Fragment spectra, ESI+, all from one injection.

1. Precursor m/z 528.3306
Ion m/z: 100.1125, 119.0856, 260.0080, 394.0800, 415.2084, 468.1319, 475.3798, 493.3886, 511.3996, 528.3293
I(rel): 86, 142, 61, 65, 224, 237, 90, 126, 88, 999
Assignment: Low-mass fragments fit 119.0856 C9H11+, 100.1125 C6H14N+. Retention 46 s.

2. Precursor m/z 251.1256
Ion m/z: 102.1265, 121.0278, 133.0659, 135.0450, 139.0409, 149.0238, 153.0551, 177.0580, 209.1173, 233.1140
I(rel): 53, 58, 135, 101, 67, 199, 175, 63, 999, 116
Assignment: Tentative composition C12H20NaO4+. This scan alone may not settle the call. Confidence 0.72. Retention 29 s.
Peaks:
  233.1140: C12H18NaO3+ (H2O lost)
  209.1173: C12H17O3+ (H3NaO lost)
  153.0551: C8H9O3+ (C4H11NaO lost)
  135.0450: C8H7O2+
  121.0278: C7H5O2+
Ranked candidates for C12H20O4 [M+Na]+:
  1-hydroperoxy-p-menth-2-en-8-ol acetate, CC(=O)OC(C)(C)C1C=CC(C)(OO)CC1 11%
  other 89%

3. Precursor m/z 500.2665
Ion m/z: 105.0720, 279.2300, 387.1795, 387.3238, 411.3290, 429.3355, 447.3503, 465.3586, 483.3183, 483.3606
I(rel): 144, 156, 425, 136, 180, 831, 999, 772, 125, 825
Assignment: No annotation. Retention 31 s.

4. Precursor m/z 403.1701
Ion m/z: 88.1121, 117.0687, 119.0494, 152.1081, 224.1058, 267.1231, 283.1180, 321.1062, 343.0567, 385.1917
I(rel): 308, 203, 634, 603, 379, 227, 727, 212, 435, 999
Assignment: Low-mass fragments fit 88.1121 C5H14N+. Retention 30 s.

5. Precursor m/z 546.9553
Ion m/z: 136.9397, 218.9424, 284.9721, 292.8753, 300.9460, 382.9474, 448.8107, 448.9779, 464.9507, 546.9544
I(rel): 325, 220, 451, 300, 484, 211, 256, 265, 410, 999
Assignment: Reads as inorganic or metal-containing ion. Confidence 0.80. Retention 23 s.

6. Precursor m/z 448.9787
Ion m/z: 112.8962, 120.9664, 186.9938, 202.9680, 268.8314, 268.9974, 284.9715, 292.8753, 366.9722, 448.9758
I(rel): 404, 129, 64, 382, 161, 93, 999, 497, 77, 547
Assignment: Reads as inorganic or metal-containing ion. Confidence 0.80. Retention 22 s.

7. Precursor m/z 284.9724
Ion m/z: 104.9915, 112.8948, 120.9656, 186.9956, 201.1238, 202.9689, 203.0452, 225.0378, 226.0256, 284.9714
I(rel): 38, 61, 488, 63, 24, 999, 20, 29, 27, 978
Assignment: Reads as inorganic or metal-containing ion. Confidence 0.80. Retention 24 s.

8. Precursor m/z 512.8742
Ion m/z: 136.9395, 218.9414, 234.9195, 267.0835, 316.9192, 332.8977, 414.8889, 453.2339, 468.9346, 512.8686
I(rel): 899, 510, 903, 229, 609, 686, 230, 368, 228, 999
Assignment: Reads as inorganic or metal-containing ion. Confidence 0.65. Retention 26 s.

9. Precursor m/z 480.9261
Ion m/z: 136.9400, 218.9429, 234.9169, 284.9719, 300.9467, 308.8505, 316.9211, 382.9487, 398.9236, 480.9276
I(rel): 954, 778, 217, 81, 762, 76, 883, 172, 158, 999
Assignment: Reads as inorganic or metal-containing ion. Confidence 0.80. Retention 23 s.

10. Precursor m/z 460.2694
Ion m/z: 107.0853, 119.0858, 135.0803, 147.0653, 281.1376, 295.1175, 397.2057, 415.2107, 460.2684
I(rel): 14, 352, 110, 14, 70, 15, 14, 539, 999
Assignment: Tentative composition C26H38NO6+. Confidence 0.59. Retention 33 s.
Peaks:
  460.2684: C26H38NO6+ precursor
  415.2107: C24H31O6+ (C2H7N lost)
  281.1376: C15H21O5+
  135.0803: C9H11O+
  119.0858: C9H11+

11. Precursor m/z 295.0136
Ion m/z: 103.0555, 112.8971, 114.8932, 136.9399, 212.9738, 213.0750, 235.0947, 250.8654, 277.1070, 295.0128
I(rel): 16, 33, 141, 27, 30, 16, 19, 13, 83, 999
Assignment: Reads as inorganic or metal-containing ion. Confidence 0.80. Retention 25 s.

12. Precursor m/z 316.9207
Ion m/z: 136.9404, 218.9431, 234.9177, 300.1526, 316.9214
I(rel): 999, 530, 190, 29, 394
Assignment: Reads as salt cluster ion (C4H9O8PNaK2+). Confidence 0.97. Retention 25 s.

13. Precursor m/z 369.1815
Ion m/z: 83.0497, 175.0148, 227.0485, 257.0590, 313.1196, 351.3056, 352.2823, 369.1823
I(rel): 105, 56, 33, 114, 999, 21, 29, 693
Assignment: Tentative composition C21H25N2O4+. Confidence 0.73. Retention 47 s.
Peaks:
  369.1823: C21H25N2O4+ precursor
  313.1196: C17H17N2O4+ (C4H8 lost)
  83.0497: C5H7O+

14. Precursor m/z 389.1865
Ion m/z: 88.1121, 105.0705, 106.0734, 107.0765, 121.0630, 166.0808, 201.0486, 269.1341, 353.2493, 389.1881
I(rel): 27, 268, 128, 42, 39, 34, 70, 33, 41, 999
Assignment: Low-mass fragments fit 105.0705 C8H9+, 88.1121 C5H14N+. Retention 30 s.

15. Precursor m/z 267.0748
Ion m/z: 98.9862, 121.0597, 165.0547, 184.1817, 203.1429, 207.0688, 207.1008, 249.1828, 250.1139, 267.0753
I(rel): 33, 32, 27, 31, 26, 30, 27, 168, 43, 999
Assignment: No annotation. Retention 27 s.

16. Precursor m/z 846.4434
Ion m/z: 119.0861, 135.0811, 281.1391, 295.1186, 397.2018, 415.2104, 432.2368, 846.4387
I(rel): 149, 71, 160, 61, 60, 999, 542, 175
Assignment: Low-mass fragments fit 135.0811 C9H11O+, 119.0861 C9H11+. Retention 34 s.

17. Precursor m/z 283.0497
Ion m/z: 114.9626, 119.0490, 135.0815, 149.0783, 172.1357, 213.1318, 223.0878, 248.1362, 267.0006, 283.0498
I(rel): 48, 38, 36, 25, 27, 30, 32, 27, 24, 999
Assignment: Low-mass fragments fit 135.0815 C9H11O+. Retention 27 s.

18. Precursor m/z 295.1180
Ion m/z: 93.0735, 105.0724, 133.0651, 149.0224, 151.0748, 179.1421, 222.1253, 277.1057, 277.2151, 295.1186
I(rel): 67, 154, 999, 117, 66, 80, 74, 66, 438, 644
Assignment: Composition C15H19O6+; not identified further. This scan alone may not settle the call. Confidence 0.96. Retention 37 s.
Peaks:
  295.1186: C15H19O6+ precursor
  277.1057: C15H17O5+ (H2O lost)
  179.1421: C12H19O+
  151.0748: C9H11O2+
  133.0651: C9H9O+

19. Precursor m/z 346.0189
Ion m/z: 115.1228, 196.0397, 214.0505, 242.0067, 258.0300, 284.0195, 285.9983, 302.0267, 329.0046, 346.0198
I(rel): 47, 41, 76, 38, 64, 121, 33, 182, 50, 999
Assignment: Reads as metal adduct ion. Confidence 0.65. Retention 30 s.

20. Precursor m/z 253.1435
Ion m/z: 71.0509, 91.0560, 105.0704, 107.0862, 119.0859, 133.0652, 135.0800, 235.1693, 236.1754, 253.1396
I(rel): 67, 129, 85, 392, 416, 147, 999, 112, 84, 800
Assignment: Precursor loses C6H10O4 to 107.0862. Ranked ion formulas (unconfirmed): C14H21O4+, score 0.91. Top candidate: [M+H]+ of C14H20O4. If C14H21O4+: assigned ions: 135.0800 C9H11O+, 133.0652 C9H9O+, 119.0859 C9H11+, 107.0862 C8H11+, 105.0704 C8H9+. Retention 30 s.

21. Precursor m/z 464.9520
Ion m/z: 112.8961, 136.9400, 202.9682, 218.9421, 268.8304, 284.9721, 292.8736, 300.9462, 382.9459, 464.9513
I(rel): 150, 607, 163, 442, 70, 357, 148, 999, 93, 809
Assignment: Reads as inorganic or metal-containing ion. Confidence 0.80. Retention 23 s.

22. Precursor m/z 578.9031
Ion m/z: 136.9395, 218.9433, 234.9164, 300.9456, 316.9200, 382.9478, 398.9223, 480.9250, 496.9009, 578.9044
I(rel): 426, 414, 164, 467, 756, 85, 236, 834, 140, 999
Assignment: Reads as inorganic or metal-containing ion. Confidence 0.80. Retention 23 s.

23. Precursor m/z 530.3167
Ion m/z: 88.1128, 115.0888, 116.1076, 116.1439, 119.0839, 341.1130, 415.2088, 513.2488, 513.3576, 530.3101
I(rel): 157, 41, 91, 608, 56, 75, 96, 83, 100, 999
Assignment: Low-mass fragments fit 116.1439 C7H18N+, 116.1076 C6H14NO+, 88.1128 C5H14N+. Retention 41 s.

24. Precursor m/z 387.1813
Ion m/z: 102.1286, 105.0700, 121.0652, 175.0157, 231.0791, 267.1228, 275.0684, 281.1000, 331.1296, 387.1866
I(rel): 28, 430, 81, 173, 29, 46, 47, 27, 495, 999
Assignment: Low-mass fragments fit 121.0652 C8H9O+, 105.0700 C8H9+, 102.1286 C6H16N+. Retention 38 s.

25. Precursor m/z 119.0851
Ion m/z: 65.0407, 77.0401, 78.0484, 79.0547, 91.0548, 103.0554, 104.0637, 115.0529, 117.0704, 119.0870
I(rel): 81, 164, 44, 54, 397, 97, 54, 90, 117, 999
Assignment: Composition C9H11+; not identified further. May be an in-source fragment. Retention 37 s.

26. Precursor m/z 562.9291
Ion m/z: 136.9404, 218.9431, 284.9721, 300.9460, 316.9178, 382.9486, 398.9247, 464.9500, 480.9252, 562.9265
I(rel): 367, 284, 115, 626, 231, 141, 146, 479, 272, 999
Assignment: Reads as inorganic or metal-containing ion. Confidence 0.80. Retention 23 s.

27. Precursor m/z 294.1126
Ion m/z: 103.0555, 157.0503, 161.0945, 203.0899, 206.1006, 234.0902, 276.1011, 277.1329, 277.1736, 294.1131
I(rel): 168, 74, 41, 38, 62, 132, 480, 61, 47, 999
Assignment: [M+H]+ of C18H15NO3, probably oxaprozin, O=C(O)CCc1nc(-c2ccccc2)c(-c2ccccc2)o1. Likely class: Azoles. This scan alone may not settle the call. Confidence 0.86. Retention 28 s.
Peaks:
  294.1131: C18H16NO3+ precursor
  276.1011: C18H14NO2+ (H2O lost)
  234.0902: C16H12NO+ (C2H4O2 lost)
Ranked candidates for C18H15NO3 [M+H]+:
  oxaprozin, O=C(O)CCc1nc(-c2ccccc2)c(-c2ccccc2)o1 86%
  other 14%

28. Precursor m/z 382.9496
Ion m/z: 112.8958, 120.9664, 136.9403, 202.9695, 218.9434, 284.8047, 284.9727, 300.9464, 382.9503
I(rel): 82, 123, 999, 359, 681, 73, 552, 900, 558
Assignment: Reads as inorganic or metal-containing ion. Confidence 0.80. Retention 22 s.

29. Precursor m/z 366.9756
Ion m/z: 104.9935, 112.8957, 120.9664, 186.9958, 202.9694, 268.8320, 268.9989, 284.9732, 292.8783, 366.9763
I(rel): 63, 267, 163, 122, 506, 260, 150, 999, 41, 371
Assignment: Reads as inorganic or metal-containing ion. Confidence 0.80. Retention 22 s.

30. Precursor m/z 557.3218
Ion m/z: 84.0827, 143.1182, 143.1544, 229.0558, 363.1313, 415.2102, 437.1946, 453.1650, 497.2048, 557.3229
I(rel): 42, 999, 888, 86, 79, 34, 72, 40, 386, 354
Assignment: Low-mass fragments fit 143.1544 C8H19N2+, 143.1182 C7H15N2O+. Retention 39 s.

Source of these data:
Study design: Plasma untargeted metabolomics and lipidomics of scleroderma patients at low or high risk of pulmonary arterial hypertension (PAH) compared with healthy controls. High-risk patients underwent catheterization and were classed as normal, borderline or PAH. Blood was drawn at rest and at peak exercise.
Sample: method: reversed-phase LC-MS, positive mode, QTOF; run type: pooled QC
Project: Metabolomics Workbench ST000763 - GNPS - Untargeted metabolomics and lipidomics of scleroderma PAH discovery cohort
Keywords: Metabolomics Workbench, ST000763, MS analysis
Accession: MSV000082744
